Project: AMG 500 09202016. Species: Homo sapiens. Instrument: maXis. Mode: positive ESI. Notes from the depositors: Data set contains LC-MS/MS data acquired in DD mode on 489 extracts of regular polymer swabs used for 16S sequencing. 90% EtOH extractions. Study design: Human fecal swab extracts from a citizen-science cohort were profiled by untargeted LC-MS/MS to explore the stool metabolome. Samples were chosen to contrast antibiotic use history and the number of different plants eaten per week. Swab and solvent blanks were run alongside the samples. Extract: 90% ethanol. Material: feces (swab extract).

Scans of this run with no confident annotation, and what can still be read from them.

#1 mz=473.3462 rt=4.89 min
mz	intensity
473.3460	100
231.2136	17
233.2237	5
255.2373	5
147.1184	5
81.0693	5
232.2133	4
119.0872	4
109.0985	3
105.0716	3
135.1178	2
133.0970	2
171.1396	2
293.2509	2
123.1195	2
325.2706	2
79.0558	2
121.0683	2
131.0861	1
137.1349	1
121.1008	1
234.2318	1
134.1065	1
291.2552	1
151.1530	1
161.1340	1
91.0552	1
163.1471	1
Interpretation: Ion formula probably C24H50NaO7+. A better scan would help confirm this.

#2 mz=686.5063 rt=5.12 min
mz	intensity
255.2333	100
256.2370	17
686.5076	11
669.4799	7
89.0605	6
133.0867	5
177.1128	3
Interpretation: Fragments: 669.4799 C34H69O12+, 255.2333 C16H31O2+, 89.0605 C4H9O2+. Tentatively CCCCCCCCCCCCCC(=O)OCCOCCOCCOCCOCCOCCOCCOCCOCCOCCO or a related isomer (C34H68O12, [M+NH4]+). Likely class: Fatty Acyls. Confidence 0.62.
Ranked candidates for C34H68O12 [M+NH4]+: CCCCCCCCCCCCCC(=O)OCCOCCOCCOCCOCCOCCOCCOCCOCCOCCO: 62% | none of these: 38%

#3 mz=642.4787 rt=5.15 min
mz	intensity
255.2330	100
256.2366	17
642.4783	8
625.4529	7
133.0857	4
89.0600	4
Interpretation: Fragment formulas: 625.4529 C32H65O11+, 255.2330 C16H31O2+, 133.0857 C6H13O3+. [M+NH4]+ of C32H64O11; probably CCCCCCCCCCCCCC(=O)OCCOCCOCCOCCOCCOCCOCCOCCOCCO or a near isomer. Likely class: Fatty Acyls. Confidence 0.73.
Ranked candidates for C32H64O11 [M+NH4]+: CCCCCCCCCCCCCC(=O)OCCOCCOCCOCCOCCOCCOCCOCCOCCO: 73% | none of these: 27%

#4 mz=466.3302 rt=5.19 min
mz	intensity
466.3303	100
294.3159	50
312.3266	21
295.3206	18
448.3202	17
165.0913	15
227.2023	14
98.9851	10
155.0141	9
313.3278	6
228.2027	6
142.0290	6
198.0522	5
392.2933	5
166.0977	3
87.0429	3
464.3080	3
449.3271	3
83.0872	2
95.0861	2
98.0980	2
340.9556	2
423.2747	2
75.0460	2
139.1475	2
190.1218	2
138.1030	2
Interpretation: Assigned ions: 448.3202 C23H47NO5P+, 312.3266 C20H42NO+, 294.3159 C20H40N+. Ion C23H49NO6P+, likely [M+H]+ of C23H48NO6P; structure open. Likely class: Glycerophospholipids. Confidence 0.93.

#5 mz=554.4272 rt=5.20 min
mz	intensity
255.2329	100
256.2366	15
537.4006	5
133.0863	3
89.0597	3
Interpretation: [M+NH4]+ of C28H56O9; probably CCCCCCCCCCCCCC(=O)OCCOCCOCCOCCOCCOCCOCCO or a near isomer. Likely class: Fatty Acyls. Confidence 0.74.
Ranked candidates for C28H56O9 [M+NH4]+: CCCCCCCCCCCCCC(=O)OCCOCCOCCOCCOCCOCCOCCO: 74% | none of these: 26%

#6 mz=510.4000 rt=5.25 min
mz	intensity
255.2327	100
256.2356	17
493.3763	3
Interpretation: Tentatively CCCCCCCCCCCCCC(=O)OCCOCCOCCOCCOCCOCCO or a related isomer (C26H52O8, [M+NH4]+). Likely class: Fatty Acyls. Confidence 0.60.
Ranked candidates for C26H52O8 [M+NH4]+: CCCCCCCCCCCCCC(=O)OCCOCCOCCOCCOCCOCCO: 60% | none of these: 40%

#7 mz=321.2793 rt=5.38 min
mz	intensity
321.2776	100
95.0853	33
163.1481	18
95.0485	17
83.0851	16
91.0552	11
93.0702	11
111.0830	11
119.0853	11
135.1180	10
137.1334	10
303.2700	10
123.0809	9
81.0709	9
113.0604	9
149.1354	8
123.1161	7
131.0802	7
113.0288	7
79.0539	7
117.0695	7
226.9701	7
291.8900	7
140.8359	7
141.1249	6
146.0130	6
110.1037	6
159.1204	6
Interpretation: Main product ions: 163.1481 C12H19+, 95.0853 C7H11+. Ion C21H37O2+, likely [M+H]+ of C21H36O2; structure open. Confidence 0.84.

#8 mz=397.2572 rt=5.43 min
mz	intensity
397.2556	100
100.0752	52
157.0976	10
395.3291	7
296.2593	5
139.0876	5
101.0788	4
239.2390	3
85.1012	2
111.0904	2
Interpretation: Ion formula probably C20H38NaO6+. Another ion of the same compound would help confirm this.

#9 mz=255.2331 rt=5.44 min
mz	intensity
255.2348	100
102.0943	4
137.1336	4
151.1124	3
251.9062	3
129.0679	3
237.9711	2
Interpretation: Ion formula probably C16H31O2+. A better scan would help confirm this.

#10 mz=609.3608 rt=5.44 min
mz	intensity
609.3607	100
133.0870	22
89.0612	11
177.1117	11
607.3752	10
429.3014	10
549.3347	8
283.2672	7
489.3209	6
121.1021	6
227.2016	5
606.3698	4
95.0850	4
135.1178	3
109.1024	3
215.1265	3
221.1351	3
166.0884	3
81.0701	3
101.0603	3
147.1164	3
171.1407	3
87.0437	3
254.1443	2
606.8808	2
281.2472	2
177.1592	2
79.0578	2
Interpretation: Low-mass fragments fit 135.1178 C10H15+, 121.1021 C9H13+, 89.0612 C4H9O2+. Possible markers: 89.0612 (polyethylene glycol unit).

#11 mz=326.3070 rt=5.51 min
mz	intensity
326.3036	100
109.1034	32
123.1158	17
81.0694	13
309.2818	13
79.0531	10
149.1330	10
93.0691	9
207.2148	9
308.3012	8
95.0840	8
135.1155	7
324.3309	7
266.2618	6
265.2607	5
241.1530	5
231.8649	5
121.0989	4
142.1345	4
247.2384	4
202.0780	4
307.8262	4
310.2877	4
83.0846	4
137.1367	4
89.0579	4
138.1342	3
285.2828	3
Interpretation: Fragments: 309.2818 C20H37O2+, 149.1330 C11H17+, 123.1158 C9H15+, 93.0691 C7H9+, 81.0694 C6H9+, 79.0531 C6H7+. The ion is C20H40NO2+.

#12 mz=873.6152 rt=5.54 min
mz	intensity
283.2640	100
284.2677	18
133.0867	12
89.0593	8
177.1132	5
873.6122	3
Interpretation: Tentatively CCCCCCCCCCCCCCCC(=O)OCCOCCOCCOCCOCCOCCOCCOCCOCCOCCOCCOCCOCCOCCO or a related isomer (C44H88O16, [M+H]+). Confidence 0.62.
Ranked candidates for C44H88O16 [M+H]+: CCCCCCCCCCCCCCCC(=O)OCCOCCOCCOCCOCCOCCOCCOCCOCCOCCOCCOCCOCCOCCO: 62% | none of these: 38%

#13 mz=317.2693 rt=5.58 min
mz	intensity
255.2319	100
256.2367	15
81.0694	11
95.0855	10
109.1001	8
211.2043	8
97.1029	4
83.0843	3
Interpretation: [M+H]+ of C18H36O4; probably 2-(2-hydroxyethoxy)ethyl tetradecanoate, CCCCCCCCCCCCCC(=O)OCCOCCO or a near isomer. Likely class: Fatty Acyls. A better scan would help confirm this. Confidence 0.70.
Ranked candidates for C18H36O4 [M+H]+: 2-(2-hydroxyethoxy)ethyl tetradecanoate, CCCCCCCCCCCCCC(=O)OCCOCCO: 70% | none of these: 30%

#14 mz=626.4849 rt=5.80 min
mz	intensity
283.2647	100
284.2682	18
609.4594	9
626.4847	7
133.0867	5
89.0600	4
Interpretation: Tentatively CCCCCCCCCCCCCCCC(=O)OCCOCCOCCOCCOCCOCCOCCOCCO or a related isomer (C32H64O10, [M+NH4]+). Likely class: Fatty Acyls. Confidence 0.69.
Ranked candidates for C32H64O10 [M+NH4]+: CCCCCCCCCCCCCCCC(=O)OCCOCCOCCOCCOCCOCCOCCOCCO: 69% | none of these: 31%

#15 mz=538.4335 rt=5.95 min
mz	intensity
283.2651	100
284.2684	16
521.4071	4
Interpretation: [M+NH4]+ of C28H56O8; probably CCCCCCCCCCCCCCCC(=O)OCCOCCOCCOCCOCCOCCO or a near isomer. Likely class: Fatty Acyls. Confidence 0.72.
Ranked candidates for C28H56O8 [M+NH4]+: CCCCCCCCCCCCCCCC(=O)OCCOCCOCCOCCOCCOCCO: 72% | none of these: 28%

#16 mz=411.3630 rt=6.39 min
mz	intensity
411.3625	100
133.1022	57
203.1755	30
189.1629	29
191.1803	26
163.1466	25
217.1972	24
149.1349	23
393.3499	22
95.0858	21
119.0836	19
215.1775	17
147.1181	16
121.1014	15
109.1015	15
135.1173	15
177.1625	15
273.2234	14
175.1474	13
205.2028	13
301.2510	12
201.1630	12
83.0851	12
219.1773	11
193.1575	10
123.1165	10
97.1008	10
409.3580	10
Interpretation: Main product ions: 189.1629 C14H21+, 133.1022 C10H13+. Ion formula probably C29H47O+. Confidence 0.86.
Ranked candidates for C29H46O [M+H]+: Stigmasta-7,22E,25-trien-3beta-ol, C=C(C)C(C=CC(C)C1CCC2C3=CCC4CC(O)CCC4(C)C3CCC21C)CC: 7% | 22-Dehydroclerosterol, C=C(C)C(C=CC(C)C1CCC2C3CC=C4CC(O)CCC4(C)C3CCC12C)CC: 5% | none of these: 88%

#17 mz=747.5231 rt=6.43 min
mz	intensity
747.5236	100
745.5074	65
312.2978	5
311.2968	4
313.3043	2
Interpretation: Ion formula probably C38H76NaO12+.

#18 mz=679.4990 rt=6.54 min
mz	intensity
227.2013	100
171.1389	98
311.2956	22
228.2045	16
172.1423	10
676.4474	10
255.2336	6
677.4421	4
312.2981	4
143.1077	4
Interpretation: [M+H]+ of C36H70O11; probably CCCCCCCCCCCC(=O)OCCOCCOCCOCCOCCOCCOCCOCCOC(=O)CCCCCCC or a near isomer. Confidence 0.74.
Ranked candidates for C36H70O11 [M+H]+: CCCCCCCCCCCC(=O)OCCOCCOCCOCCOCCOCCOCCOCCOC(=O)CCCCCCC: 74% | none of these: 26%

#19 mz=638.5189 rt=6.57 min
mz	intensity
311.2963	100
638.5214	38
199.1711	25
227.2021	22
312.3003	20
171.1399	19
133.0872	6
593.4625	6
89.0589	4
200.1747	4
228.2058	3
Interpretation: [M+NH4]+ of C34H68O9; probably CCCCCCCCCCCCCCCCCC(=O)OCCOCCOCCOCCOCCOCCOCCOCC or a near isomer. Confidence 0.72.
Ranked candidates for C34H68O9 [M+NH4]+: CCCCCCCCCCCCCCCCCC(=O)OCCOCCOCCOCCOCCOCCOCCOCC: 72% | none of these: 28%
